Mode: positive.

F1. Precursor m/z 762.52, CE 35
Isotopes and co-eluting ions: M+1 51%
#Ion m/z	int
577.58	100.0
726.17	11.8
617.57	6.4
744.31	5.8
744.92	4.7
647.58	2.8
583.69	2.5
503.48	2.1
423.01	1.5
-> A weak lead: PS 34:1, C40H76NO10P, [M+H]+. A better scan would help confirm this. Confidence 0.69. It comes off at 64.9 min.

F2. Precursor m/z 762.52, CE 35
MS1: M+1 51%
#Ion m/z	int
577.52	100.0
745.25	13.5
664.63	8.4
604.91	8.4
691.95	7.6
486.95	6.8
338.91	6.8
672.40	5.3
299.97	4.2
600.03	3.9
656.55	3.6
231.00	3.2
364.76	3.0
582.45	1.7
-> Best ion formula, uncertain: C40H77NO10P+. Confidence 0.74. It comes off at 65.1 min.

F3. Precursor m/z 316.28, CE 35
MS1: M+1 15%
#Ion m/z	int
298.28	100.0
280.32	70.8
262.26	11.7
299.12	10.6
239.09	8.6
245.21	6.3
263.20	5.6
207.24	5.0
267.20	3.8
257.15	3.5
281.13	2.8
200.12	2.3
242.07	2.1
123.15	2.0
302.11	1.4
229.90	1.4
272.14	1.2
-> Best ion formula, uncertain: C18H38NO3+. A better scan would help confirm this. It comes off at 65.1 min.

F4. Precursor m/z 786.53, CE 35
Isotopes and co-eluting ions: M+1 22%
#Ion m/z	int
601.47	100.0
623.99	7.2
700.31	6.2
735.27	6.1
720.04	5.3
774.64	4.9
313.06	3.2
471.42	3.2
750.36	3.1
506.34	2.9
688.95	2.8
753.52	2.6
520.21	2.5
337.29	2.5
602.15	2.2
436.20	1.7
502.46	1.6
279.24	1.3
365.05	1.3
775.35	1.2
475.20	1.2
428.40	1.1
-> Best ion formula, uncertain: C42H77NO10P+. A better scan would help confirm this. It comes off at 65.1 min.

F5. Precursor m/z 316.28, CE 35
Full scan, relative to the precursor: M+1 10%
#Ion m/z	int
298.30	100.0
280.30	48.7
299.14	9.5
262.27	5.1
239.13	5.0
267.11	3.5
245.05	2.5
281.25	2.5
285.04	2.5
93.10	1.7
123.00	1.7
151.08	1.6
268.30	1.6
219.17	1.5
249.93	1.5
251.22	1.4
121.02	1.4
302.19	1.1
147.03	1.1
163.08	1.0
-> Best ion formula, uncertain: C18H38NO3+. A better scan would help confirm this. It comes off at 65.1 min.

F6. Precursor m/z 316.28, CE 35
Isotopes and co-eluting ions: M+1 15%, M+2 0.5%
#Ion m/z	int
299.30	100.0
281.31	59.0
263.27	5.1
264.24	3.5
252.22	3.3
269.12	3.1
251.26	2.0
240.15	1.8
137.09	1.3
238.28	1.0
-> Best ion formula, uncertain: C18H38NO3+. A better scan would help confirm this. It comes off at 65.3 min.

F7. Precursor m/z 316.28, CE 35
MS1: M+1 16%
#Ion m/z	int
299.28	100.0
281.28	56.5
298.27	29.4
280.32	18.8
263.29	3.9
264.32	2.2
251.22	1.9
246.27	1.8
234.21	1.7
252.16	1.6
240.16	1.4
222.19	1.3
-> Best ion formula, uncertain: C18H38NO3+. A better scan would help confirm this. Confidence 0.88. It comes off at 65.3 min.

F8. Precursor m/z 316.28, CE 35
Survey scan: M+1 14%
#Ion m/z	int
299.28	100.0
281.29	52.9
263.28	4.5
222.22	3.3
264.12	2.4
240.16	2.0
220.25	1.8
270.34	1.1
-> Best ion formula, uncertain: C18H38NO3+. A better scan would help confirm this. It comes off at 65.4 min.

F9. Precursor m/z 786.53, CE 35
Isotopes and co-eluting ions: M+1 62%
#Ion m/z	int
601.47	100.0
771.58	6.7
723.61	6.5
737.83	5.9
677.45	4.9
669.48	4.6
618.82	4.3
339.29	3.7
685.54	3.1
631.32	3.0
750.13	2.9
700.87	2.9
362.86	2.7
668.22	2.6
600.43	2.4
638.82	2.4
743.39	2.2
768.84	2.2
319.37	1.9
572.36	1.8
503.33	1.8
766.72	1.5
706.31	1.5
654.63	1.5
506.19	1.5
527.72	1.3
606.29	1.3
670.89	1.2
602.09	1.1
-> Best ion formula, uncertain: C42H77NO10P+. It comes off at 65.7 min.

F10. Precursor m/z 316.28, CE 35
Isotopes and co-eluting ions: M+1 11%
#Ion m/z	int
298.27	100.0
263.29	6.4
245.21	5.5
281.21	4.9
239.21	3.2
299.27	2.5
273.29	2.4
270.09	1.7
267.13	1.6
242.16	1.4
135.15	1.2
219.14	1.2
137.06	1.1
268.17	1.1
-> Best ion formula, uncertain: C18H38NO3+. Confidence 0.64. It comes off at 65.9 min.

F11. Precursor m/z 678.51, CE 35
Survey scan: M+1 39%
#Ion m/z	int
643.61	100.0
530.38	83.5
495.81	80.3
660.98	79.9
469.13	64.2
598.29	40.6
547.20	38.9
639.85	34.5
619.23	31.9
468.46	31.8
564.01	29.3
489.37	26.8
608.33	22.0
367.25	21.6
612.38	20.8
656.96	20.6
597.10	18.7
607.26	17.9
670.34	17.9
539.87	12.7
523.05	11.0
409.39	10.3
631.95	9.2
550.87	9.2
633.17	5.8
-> Best ion formula, uncertain: C36H73NO8P+. It comes off at 66.0 min.

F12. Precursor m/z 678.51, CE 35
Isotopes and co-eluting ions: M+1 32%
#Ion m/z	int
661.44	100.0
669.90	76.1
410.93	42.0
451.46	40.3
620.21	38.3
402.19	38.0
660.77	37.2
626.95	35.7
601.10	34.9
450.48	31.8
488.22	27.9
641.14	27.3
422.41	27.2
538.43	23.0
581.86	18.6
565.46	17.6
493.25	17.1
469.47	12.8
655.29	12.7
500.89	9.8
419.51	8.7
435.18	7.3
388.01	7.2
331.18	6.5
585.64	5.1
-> Best ion formula, uncertain: C36H73NO8P+. It comes off at 66.0 min.

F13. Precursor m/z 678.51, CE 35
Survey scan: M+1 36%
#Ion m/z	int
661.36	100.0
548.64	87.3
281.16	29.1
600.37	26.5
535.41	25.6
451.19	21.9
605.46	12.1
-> Best ion formula, uncertain: C36H73NO8P+. It comes off at 66.0 min.

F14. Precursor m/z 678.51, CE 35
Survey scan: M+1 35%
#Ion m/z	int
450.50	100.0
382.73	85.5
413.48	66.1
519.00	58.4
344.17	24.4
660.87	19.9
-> Best ion formula, uncertain: C36H73NO8P+. It comes off at 66.1 min.

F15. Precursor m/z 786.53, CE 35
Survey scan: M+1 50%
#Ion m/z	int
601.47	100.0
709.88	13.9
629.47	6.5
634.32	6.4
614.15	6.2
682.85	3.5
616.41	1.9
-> Best ion formula, uncertain: C42H77NO10P+. A better scan would help confirm this. It comes off at 66.1 min.

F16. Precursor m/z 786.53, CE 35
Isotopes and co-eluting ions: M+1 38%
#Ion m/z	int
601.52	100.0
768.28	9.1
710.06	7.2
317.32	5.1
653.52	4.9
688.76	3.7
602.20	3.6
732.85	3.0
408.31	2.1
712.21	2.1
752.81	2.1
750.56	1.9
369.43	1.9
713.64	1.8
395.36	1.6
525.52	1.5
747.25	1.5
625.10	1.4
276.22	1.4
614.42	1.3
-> Best ion formula, uncertain: C42H77NO10P+. Confidence 0.79. It comes off at 66.1 min.

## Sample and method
Listed for the study as a whole: food metagenome, blank sample
MS platform: LTQ-FT (Thermo Fisher Scientific)
Sample metadata: organism: food metagenome; food: Bread
Data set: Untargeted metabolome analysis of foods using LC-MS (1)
